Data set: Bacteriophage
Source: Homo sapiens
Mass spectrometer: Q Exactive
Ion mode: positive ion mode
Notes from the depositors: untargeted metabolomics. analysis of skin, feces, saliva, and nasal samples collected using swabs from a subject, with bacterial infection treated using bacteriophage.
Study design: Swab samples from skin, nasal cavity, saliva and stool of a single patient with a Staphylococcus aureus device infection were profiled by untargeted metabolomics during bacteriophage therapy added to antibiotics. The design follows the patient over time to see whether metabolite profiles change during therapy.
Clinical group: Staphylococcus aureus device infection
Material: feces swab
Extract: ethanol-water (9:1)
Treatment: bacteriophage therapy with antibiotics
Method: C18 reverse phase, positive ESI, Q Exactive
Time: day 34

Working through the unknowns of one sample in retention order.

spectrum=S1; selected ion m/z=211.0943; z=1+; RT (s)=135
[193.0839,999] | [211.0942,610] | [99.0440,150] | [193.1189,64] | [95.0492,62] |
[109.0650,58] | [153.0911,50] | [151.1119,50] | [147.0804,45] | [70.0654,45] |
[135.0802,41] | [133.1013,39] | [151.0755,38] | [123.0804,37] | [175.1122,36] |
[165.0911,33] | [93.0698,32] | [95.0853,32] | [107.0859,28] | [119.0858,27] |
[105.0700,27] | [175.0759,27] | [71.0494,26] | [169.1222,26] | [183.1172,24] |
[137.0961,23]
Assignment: C9H16NaO4+; most likely C9H16O4 as [M+Na]+. No structure assigned. Estimated probability 0.76.
Candidates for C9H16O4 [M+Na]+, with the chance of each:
  Azelaic acid, O=C(O)CCCCCCCC(=O)O 0.30
  Eucommiol, OCCC1C(CO)=C(CO)CC1O 0.05
  none of these 0.65

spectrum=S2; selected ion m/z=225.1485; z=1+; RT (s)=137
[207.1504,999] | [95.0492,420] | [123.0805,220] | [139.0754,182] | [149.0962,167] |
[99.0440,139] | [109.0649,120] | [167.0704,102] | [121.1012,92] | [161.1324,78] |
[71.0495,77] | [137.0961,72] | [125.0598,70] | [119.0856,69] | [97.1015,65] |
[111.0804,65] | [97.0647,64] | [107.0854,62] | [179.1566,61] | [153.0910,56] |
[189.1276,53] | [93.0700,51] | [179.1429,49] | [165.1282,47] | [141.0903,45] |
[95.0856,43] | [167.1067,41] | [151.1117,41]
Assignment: Assigned ions: 123.0805 C8H11O+, 95.0492 C6H7O+. C13H21O3+; most likely C13H20O3 as [M+H]+. No structure assigned. Estimated probability 0.72.

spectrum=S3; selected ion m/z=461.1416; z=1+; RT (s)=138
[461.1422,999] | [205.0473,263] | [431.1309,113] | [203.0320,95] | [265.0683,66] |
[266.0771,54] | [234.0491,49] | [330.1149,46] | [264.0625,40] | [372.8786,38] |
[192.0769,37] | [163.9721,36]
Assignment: C21H26NaO10+; most likely C21H26O10 as [M+Na]+. No structure assigned. Estimated probability 0.88.
Candidates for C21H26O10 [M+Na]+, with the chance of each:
  COc1cc(C(O)C(CO)Oc2c(OC)cc(C(=O)C(O)CO)cc2OC)ccc1O (in silico) 0.16
  none of these 0.84

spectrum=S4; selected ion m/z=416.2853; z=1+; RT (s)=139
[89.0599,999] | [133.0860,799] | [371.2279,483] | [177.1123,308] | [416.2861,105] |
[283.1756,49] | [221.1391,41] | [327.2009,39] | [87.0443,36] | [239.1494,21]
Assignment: C18H42NO9+; most likely C18H38O9 as [M+NH4]+. No structure assigned. Likely class: Organooxygen compounds. Estimated probability 0.84.
Candidates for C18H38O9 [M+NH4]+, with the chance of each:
  3,6,9,12,15,18,21,24-octaoxahexacosan-1-ol, CCOCCOCCOCCOCCOCCOCCOCCOCCO 0.41
  none of these 0.59

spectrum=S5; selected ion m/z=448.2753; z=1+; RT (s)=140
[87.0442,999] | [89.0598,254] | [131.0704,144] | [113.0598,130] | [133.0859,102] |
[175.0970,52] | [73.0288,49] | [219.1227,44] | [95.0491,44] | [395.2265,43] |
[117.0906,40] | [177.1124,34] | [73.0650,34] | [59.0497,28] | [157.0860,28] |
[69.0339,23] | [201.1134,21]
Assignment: Ion formula probably C18H42NO11+. Estimated probability 0.66.

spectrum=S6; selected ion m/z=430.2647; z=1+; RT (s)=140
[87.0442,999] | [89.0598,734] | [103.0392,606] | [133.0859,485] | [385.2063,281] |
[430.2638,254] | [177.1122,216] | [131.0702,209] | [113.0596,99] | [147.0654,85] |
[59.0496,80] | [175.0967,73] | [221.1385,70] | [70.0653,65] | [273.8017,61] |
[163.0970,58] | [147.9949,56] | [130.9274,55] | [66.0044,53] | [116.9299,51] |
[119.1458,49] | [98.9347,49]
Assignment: Tentatively CCOC(=O)COCCOCCOCCOCCOCCOCCOCCO (C18H36O10, [M+NH4]+). Likely class: Carboxylic acids and derivatives. Estimated probability 0.67.
Candidates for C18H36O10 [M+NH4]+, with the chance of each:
  CCOC(=O)COCCOCCOCCOCCOCCOCCOCCO 0.67
  COC(=O)CCOCCOCCOCCOCCOCCOCCOCCO 0.05
  none of these 0.28

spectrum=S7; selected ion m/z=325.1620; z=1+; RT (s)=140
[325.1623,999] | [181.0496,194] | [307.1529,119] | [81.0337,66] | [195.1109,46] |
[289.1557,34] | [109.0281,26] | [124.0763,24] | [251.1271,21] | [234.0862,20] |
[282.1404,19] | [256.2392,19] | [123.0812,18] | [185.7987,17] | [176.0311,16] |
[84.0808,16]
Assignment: The ion is C15H26NaO6+. This scan alone may not settle the call.

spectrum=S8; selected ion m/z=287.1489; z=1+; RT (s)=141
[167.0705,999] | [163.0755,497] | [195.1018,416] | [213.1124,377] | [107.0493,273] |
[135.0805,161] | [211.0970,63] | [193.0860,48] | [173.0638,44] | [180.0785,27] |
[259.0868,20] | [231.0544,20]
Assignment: Tentatively COc1cc(CCCO)cc(OC)c1OC(CO)CO (C14H22O6, [M+H]+). Likely class: Benzene and substituted derivatives. Estimated probability 0.68.
Candidates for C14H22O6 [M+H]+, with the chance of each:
  COc1cc(CCCO)cc(OC)c1OC(CO)CO 0.68
  none of these 0.32

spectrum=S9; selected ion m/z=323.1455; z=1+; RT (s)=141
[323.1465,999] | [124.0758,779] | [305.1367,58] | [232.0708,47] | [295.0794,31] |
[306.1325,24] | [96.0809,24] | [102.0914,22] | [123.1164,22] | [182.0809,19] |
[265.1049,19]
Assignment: Ion formula probably C15H24NaO6+. This scan alone may not settle the call.

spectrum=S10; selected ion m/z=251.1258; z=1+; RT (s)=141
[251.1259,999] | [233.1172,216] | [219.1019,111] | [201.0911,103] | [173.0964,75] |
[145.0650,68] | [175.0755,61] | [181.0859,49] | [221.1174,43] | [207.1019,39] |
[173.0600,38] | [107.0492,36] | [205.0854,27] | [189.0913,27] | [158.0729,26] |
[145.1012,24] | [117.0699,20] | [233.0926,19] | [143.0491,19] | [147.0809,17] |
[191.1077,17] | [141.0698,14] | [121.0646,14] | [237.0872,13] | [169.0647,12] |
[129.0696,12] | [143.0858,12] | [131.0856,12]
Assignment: Low-mass fragments fit 145.1012 C11H13+, 121.0646 C8H9O+, 117.0699 C9H9+.

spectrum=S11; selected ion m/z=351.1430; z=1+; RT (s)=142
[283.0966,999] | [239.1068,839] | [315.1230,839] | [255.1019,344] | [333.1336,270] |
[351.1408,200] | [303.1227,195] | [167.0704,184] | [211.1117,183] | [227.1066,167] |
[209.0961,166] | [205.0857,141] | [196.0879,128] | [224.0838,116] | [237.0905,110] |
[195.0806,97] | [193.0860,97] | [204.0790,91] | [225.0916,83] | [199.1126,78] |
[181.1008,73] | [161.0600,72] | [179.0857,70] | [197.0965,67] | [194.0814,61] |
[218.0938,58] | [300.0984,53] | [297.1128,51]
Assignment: Ion formula probably C18H23O7+. Another ion of the same compound would help confirm this. Estimated probability 0.57.

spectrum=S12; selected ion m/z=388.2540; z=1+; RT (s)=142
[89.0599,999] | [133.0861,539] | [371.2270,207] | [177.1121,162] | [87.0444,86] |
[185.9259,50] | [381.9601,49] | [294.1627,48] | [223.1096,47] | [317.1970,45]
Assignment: [M+NH4]+ of C16H34O9, probably Octaethylene glycol, OCCOCCOCCOCCOCCOCCOCCOCCO. Likely class: Organooxygen compounds. Estimated probability 0.89.
Candidates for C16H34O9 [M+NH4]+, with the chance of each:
  Octaethylene glycol, OCCOCCOCCOCCOCCOCCOCCOCCO 0.89
  none of these 0.11

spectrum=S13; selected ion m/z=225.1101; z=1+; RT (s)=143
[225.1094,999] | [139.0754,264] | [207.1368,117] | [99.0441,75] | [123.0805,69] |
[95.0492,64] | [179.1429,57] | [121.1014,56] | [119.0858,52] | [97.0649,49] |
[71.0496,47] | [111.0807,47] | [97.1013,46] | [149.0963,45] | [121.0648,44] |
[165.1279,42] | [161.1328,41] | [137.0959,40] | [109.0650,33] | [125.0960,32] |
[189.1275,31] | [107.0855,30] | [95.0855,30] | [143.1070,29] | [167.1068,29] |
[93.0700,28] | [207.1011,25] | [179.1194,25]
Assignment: Ion formula probably C10H18NaO4+. The call may need more than this one scan. Estimated probability 0.67.

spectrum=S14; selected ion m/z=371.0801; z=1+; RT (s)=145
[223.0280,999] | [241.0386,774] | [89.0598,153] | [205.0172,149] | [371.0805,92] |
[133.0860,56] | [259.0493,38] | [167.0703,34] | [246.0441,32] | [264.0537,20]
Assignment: Reads as metal adduct ion. Estimated probability 0.79.

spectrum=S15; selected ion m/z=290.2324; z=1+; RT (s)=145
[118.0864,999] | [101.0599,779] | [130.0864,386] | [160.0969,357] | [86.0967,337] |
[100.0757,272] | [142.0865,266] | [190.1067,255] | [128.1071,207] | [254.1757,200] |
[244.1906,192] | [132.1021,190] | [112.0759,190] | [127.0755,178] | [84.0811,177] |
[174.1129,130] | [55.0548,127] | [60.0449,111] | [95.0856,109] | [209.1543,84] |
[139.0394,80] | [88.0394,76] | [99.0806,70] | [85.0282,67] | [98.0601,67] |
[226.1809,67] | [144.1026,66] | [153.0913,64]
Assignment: Ion formula probably C15H32NO4+. Estimated probability 0.53.

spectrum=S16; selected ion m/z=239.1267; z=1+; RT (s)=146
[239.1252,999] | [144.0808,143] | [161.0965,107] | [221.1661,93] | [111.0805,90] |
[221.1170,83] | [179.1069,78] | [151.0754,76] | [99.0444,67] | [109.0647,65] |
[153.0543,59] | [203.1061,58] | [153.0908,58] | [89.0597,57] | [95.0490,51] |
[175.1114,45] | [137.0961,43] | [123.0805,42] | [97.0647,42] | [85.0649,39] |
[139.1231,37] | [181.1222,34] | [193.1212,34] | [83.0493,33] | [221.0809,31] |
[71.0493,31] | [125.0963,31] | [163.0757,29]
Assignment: Mass differences fit H2O to 221.1170, 2 H2O to 203.1061, C2H4O2 to 179.1069, CH2O2 + H2O to 175.1114. Low-mass fragments fit 151.0754 C9H11O2+, 144.0808 C10H10N+, 111.0805 C7H11O+.

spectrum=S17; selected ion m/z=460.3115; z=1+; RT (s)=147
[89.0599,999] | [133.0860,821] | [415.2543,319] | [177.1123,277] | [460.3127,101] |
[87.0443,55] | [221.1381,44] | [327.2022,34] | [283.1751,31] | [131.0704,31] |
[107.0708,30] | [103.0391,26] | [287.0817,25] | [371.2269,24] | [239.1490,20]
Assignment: Peaks explained: 415.2543 C18H39O10+, 221.1381 C10H21O5+, 177.1123 C8H17O4+, 133.0860 C6H13O3+, 89.0599 C4H9O2+, 87.0443 C4H7O2+. Tentatively PEG-10EO, CCOCCOCCOCCOCCOCCOCCOCCOCCOCCO (C20H42O10, [M+NH4]+). Likely class: Organooxygen compounds. Estimated probability 0.55.
Candidates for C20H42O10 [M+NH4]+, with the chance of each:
  PEG-10EO, CCOCCOCCOCCOCCOCCOCCOCCOCCOCCO 0.55
  none of these 0.45

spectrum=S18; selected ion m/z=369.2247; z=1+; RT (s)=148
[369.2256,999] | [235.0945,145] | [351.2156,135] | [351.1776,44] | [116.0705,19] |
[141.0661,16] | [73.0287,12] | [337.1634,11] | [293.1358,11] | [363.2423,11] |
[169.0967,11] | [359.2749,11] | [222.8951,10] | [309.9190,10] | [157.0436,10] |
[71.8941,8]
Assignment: The ion is C18H34NaO6+. This scan alone may not settle the call.

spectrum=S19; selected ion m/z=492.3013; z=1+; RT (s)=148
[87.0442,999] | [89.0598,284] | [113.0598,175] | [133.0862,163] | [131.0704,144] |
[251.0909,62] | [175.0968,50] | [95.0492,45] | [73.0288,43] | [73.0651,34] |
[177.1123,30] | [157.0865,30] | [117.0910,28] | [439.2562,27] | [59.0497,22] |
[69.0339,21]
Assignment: [M+NH4]+ of C20H42O12; a weak lead is OCCOCCOCCOCCOCCOOCCOCCOCCOCCOCCO or something close to it. Likely class: Organooxygen compounds. Estimated probability 0.52.
Candidates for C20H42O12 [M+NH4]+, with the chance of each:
  OCCOCCOCCOCCOCCOOCCOCCOCCOCCOCCO 0.20
  none of these 0.80
